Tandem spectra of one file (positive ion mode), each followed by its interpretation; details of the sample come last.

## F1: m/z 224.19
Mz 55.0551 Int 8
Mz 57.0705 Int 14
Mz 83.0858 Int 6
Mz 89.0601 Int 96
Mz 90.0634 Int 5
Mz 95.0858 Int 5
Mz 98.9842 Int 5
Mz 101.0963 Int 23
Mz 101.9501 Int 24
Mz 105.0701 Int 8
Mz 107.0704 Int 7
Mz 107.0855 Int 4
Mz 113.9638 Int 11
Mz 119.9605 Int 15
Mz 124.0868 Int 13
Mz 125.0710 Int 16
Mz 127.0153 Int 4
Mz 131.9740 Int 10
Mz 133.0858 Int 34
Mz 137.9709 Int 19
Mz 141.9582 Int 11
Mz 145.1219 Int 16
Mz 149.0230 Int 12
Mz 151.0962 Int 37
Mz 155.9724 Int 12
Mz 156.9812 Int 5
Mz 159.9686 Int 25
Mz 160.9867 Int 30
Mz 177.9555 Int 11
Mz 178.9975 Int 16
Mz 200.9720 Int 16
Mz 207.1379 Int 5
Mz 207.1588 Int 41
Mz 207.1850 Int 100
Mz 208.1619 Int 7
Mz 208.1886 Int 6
Unassigned. RT = 11.8 min

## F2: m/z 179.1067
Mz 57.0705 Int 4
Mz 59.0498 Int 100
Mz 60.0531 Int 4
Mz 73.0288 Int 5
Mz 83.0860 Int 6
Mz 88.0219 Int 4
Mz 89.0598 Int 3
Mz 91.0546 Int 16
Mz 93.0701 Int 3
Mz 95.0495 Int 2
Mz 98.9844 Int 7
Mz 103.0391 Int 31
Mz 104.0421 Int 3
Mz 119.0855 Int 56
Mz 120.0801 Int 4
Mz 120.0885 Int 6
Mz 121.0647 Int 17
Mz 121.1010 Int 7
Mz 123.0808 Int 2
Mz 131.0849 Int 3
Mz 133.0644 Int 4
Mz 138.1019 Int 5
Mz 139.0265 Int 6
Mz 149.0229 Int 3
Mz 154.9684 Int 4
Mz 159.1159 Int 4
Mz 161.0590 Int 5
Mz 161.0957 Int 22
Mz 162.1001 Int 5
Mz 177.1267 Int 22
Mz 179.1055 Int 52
Low-mass fragments fit 121.1010 C9H13+, 119.0855 C9H11+, 91.0546 C7H7+, 83.0860 C6H11+, 73.0288 C3H5O2+, 59.0498 C3H7O+. Often a marker: 91.0546 (benzyl or tropylium); isomers are possible. RT = 11.8 min

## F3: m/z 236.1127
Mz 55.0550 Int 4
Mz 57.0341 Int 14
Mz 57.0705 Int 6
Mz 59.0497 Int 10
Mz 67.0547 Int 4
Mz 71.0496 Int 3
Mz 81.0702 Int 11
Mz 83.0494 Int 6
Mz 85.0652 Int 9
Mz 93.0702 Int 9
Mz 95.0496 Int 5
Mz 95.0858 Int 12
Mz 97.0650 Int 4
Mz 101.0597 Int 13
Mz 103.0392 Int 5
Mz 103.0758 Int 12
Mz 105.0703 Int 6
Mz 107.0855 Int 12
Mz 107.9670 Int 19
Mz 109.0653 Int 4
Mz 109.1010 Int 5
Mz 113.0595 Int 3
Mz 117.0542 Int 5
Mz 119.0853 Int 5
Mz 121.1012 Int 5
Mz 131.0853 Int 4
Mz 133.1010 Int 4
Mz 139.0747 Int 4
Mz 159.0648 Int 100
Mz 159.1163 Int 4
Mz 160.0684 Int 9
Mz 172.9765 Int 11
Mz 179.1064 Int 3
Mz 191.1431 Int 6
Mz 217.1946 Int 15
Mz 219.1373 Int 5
Low-mass fragments fit 105.0703 C8H9+, 103.0758 C5H11O2+, 101.0597 C5H9O2+, 85.0652 C5H9O+, 83.0494 C5H7O+, 59.0497 C3H7O+, 57.0705 C4H9+, 57.0341 C3H5O+. RT = 11.8 min

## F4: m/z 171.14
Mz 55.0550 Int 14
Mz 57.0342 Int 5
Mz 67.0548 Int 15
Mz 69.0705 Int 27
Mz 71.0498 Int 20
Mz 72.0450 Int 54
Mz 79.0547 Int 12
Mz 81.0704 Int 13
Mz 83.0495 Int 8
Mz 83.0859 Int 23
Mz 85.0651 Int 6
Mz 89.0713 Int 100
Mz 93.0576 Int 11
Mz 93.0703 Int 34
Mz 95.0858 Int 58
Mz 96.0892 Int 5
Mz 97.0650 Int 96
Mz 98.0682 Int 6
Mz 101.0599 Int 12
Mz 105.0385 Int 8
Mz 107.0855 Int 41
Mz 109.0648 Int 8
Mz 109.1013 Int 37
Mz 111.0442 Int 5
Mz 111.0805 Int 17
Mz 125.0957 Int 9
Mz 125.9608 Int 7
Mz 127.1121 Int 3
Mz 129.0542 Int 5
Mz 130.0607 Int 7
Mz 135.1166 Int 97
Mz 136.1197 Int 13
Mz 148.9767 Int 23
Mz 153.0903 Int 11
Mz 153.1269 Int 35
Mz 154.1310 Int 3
Low-mass fragments fit 111.0805 C7H11O+, 109.1013 C8H13+, 101.0599 C5H9O2+, 97.0650 C6H9O+, 95.0858 C7H11+, 85.0651 C5H9O+, 83.0859 C6H11+, 83.0495 C5H7O+, 81.0704 C6H9+, 71.0498 C4H7O+, 69.0705 C5H9+, 67.0548 C5H7+, 57.0342 C3H5O+, 55.0550 C4H7+. RT = 11.9 min

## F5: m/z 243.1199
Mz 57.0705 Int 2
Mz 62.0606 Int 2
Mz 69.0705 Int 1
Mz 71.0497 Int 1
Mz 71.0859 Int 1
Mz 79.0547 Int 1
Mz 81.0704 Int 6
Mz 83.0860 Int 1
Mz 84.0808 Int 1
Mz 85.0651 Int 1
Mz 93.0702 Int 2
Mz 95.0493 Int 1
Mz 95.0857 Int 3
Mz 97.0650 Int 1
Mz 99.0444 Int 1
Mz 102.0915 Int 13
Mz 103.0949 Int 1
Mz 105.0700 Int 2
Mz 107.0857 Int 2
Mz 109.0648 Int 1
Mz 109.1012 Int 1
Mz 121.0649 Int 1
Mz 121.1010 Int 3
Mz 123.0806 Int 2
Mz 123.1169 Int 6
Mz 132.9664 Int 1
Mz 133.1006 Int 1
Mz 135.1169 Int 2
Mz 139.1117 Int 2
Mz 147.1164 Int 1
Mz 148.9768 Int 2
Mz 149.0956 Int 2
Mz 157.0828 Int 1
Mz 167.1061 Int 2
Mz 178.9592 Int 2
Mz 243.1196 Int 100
Low-mass fragments fit 107.0857 C8H11+, 105.0700 C8H9+, 102.0915 C5H12NO+, 93.0702 C7H9+, 85.0651 C5H9O+, 84.0808 C5H10N+, 83.0860 C6H11+, 81.0704 C6H9+, 79.0547 C6H7+, 71.0859 C5H11+, 71.0497 C4H7O+, 69.0705 C5H9+, 62.0606 C2H8NO+, 57.0705 C4H9+. RT = 11.9 min

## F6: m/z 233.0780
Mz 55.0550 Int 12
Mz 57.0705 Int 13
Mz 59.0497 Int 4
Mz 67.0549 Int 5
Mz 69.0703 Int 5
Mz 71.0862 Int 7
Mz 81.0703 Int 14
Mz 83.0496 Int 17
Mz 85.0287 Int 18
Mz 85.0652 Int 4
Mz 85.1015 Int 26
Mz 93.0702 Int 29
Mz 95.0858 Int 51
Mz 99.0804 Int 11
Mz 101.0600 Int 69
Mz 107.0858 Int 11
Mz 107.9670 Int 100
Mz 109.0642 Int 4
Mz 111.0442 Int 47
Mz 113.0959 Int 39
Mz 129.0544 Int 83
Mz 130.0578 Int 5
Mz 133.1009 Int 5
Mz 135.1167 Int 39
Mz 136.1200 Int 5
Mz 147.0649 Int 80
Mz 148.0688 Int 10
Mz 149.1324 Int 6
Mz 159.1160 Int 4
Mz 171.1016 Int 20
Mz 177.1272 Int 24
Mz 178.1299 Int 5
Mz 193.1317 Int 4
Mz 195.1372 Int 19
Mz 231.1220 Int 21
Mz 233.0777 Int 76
Low-mass fragments fit 111.0442 C6H7O2+, 107.0858 C8H11+, 101.0600 C5H9O2+, 99.0804 C6H11O+, 95.0858 C7H11+, 93.0702 C7H9+, 85.0287 C4H5O2+, 83.0496 C5H7O+, 81.0703 C6H9+, 71.0862 C5H11+, 67.0549 C5H7+, 57.0705 C4H9+, 55.0550 C4H7+. RT = 11.9 min

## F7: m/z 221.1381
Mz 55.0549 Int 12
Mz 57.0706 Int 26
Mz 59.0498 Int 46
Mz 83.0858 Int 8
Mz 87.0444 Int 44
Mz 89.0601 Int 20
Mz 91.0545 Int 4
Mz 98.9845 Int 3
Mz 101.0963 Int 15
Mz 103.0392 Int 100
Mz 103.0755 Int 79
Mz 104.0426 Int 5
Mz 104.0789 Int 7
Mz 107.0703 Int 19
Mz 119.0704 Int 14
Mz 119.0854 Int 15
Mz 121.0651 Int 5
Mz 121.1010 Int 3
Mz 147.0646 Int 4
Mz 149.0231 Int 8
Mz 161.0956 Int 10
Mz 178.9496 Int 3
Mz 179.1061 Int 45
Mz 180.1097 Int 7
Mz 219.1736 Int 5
Low-mass fragments fit 119.0704 C5H11O3+, 107.0703 C4H11O3+, 103.0755 C5H11O2+, 103.0392 C4H7O3+, 101.0963 C6H13O+, 89.0601 C4H9O2+, 87.0444 C4H7O2+, 83.0858 C6H11+, 59.0498 C3H7O+, 57.0706 C4H9+, 55.0549 C4H7+. Often a marker: 89.0601 (polyethylene glycol unit); isomers are possible. RT = 11.9 min

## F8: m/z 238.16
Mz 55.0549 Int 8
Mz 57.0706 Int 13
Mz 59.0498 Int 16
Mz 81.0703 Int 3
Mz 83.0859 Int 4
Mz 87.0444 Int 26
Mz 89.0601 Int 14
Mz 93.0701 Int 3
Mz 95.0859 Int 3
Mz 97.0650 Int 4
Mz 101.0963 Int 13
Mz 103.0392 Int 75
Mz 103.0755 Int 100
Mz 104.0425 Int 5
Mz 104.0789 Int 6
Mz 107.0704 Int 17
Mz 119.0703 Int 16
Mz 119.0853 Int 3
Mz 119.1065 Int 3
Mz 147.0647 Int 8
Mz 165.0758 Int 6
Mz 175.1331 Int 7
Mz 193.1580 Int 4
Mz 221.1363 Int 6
Low-mass fragments fit 103.0755 C5H11O2+, 101.0963 C6H13O+, 89.0601 C4H9O2+, 59.0498 C3H7O+, 57.0706 C4H9+, 55.0549 C4H7+. RT = 11.9 min

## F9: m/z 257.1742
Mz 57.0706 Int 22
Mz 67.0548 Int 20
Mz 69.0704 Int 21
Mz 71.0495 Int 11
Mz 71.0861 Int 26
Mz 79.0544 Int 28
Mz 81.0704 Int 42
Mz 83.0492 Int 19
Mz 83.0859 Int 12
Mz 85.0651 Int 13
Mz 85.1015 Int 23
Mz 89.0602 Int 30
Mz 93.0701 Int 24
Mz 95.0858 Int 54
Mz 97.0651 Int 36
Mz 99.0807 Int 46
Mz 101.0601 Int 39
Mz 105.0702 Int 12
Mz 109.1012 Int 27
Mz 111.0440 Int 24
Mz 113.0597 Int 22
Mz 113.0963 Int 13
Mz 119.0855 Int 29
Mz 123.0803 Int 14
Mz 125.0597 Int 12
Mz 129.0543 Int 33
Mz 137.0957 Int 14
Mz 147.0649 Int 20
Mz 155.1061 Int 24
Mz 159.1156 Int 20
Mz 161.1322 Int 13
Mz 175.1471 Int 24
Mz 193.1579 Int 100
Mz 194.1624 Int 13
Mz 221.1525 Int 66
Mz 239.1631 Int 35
Low-mass fragments fit 125.0597 C7H9O2+, 113.0963 C7H13O+, 113.0597 C6H9O2+, 111.0440 C6H7O2+, 109.1012 C8H13+, 101.0601 C5H9O2+, 99.0807 C6H11O+, 97.0651 C6H9O+, 95.0858 C7H11+, 93.0701 C7H9+, 89.0602 C4H9O2+, 85.1015 C6H13+, 85.0651 C5H9O+, 83.0859 C6H11+, 83.0492 C5H7O+, 81.0704 C6H9+, 79.0544 C6H7+, 71.0861 C5H11+, 71.0495 C4H7O+, 69.0704 C5H9+, 67.0548 C5H7+, 57.0706 C4H9+. Often a marker: 89.0602 (polyethylene glycol unit); isomers are possible. RT = 11.9 min

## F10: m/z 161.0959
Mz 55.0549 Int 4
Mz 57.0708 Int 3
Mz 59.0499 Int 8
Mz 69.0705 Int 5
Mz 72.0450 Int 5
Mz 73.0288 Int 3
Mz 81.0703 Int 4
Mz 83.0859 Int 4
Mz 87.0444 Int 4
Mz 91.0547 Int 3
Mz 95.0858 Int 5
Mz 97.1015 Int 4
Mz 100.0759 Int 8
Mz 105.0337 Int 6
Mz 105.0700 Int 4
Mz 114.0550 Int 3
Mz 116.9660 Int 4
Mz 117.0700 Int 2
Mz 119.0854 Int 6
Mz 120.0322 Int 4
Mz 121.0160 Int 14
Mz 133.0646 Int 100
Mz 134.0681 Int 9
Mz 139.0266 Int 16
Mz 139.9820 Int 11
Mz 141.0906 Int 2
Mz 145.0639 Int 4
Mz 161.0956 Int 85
Low-mass fragments fit 119.0854 C9H11+, 95.0858 C7H11+, 69.0705 C5H9+, 59.0499 C3H7O+. RT = 11.9 min

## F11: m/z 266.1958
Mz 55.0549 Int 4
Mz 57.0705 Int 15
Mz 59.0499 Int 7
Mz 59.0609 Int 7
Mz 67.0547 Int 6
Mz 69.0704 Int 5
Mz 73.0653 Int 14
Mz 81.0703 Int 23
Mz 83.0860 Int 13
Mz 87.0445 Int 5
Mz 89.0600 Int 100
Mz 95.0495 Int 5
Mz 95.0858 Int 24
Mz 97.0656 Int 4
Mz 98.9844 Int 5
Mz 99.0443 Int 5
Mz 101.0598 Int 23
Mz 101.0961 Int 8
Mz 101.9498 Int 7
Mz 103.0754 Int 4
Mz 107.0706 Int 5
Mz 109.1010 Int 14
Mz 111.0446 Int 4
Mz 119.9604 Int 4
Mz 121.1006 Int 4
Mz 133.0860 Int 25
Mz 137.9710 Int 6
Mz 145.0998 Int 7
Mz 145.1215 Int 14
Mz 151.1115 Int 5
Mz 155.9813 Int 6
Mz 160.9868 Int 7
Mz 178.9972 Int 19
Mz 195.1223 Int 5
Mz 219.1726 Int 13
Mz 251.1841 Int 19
Low-mass fragments fit 133.0860 C6H13O3+, 107.0706 C4H11O3+, 101.0961 C6H13O+, 95.0858 C7H11+, 89.0600 C4H9O2+, 83.0860 C6H11+, 81.0703 C6H9+, 73.0653 C4H9O+, 67.0547 C5H7+, 59.0609 C2H7N2+, 59.0499 C3H7O+, 57.0705 C4H9+. Often a marker: 133.0860 (polyethylene glycol unit), 89.0600 (polyethylene glycol unit); isomers are possible. RT = 11.9 min

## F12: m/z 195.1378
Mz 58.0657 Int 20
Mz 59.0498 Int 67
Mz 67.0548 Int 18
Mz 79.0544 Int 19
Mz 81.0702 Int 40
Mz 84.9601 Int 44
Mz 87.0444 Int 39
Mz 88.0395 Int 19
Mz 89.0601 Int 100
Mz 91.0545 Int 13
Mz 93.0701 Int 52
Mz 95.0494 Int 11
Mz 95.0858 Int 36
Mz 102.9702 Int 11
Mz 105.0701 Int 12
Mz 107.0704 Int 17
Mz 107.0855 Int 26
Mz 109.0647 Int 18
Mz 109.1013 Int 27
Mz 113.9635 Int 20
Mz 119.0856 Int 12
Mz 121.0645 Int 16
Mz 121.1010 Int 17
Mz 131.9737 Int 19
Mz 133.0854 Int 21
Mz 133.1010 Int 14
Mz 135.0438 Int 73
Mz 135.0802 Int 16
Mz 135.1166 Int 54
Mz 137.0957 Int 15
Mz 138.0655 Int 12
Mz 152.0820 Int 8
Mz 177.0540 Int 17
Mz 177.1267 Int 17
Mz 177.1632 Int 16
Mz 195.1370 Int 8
Low-mass fragments fit 152.0820 C7H10N3O+, 135.1166 C10H15+, 133.1010 C10H13+, 121.1010 C9H13+, 119.0856 C9H11+, 109.1013 C8H13+, 107.0855 C8H11+, 105.0701 C8H9+, 95.0858 C7H11+, 95.0494 C6H7O+, 93.0701 C7H9+, 91.0545 C7H7+, 89.0601 C4H9O2+, 87.0444 C4H7O2+, 81.0702 C6H9+, 79.0544 C6H7+, 67.0548 C5H7+, 59.0498 C3H7O+, 58.0657 C3H8N+. Often a marker: 89.0601 (polyethylene glycol unit); isomers are possible. RT = 11.9 min

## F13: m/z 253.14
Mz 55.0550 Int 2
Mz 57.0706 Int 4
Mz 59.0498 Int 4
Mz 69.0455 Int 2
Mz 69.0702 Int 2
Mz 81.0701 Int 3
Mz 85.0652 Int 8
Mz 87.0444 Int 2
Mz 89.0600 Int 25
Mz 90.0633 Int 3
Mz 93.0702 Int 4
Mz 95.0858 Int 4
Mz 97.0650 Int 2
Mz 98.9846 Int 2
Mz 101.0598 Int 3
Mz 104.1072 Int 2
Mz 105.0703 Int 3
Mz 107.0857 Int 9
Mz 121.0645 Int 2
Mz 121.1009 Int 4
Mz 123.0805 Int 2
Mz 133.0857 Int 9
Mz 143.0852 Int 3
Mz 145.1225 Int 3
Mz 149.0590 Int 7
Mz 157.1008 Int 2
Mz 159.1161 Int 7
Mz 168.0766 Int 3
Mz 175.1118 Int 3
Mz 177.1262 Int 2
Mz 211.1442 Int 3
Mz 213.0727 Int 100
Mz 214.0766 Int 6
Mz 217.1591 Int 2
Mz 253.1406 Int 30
Low-mass fragments fit 89.0600 C4H9O2+, 85.0652 C5H9O+. Often a marker: 89.0600 (polyethylene glycol unit); isomers are possible. RT = 11.9 min

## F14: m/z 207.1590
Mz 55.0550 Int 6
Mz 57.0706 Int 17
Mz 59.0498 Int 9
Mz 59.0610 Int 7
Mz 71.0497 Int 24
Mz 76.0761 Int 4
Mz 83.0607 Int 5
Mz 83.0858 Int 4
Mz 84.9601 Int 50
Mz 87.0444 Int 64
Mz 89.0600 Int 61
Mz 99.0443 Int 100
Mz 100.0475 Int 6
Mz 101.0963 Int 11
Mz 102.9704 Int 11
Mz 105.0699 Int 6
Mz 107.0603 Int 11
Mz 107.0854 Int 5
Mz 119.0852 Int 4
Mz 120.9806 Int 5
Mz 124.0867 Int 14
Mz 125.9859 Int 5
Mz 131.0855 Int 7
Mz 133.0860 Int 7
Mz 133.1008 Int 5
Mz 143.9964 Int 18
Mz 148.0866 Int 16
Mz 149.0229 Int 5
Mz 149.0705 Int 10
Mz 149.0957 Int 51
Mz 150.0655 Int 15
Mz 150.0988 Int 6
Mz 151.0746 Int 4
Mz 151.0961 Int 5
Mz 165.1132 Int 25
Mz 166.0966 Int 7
Low-mass fragments fit 133.0860 C6H13O3+, 124.0867 C6H10N3+, 107.0603 C6H7N2+, 101.0963 C6H13O+, 89.0600 C4H9O2+, 59.0610 C2H7N2+, 59.0498 C3H7O+, 57.0706 C4H9+. Often a marker: 89.0600 (polyethylene glycol unit); isomers are possible. RT = 12.0 min

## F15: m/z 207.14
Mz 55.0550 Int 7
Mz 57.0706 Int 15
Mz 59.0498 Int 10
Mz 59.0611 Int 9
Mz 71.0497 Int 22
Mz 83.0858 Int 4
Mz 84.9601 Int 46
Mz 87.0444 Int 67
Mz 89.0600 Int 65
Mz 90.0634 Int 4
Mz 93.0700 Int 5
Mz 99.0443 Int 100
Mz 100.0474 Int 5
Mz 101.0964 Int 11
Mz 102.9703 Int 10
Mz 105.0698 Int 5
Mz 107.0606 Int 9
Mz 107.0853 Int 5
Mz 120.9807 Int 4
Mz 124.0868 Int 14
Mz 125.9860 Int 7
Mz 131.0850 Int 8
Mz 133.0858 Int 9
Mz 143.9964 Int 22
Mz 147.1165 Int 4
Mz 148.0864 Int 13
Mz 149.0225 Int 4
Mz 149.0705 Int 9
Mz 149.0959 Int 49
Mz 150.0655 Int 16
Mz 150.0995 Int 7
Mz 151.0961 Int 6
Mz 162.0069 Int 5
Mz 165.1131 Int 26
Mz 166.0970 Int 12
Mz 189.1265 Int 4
Low-mass fragments fit 101.0964 C6H13O+, 99.0443 C5H7O2+, 89.0600 C4H9O2+, 87.0444 C4H7O2+, 71.0497 C4H7O+, 59.0498 C3H7O+, 57.0706 C4H9+, 55.0550 C4H7+. Often a marker: 89.0600 (polyethylene glycol unit); isomers are possible. RT = 12.0 min

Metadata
Sample origin: Streptomyces griseoflavus
Acquired on: Q Exactive
Preparation in this study: LC-purified hormaomycin analysed on a Q Exactive mass spectrometer.
Sample metadata: method: Q Exactive; run type: standard; material: hormaomycin (LC purified); strain: W384
Dataset: hormaomycin (Streptomyces griseoflavus W384)
